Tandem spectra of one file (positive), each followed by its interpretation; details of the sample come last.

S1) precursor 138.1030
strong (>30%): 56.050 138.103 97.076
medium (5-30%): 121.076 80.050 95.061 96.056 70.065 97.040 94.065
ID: Ion formula C7H12N3+; adduct and structure open. A better scan would help confirm this. Retention 10.0 min.

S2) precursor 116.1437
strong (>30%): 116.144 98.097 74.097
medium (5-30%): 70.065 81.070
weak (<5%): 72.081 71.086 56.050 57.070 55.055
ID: Fragment formulas: 74.097 C4H12N+, 72.081 C4H10N+, 71.086 C5H11+. Ion C7H18N+, likely [M+H]+ of C7H17N; structure open. Retention 10.0 min.

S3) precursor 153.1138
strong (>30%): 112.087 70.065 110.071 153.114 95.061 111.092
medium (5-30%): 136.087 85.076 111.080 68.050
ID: Ion formula C7H13N4+; adduct and structure open. A better scan would help confirm this. Retention 10.0 min.

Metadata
Source: Mus musculus
Acquired on: Q Exactive
Data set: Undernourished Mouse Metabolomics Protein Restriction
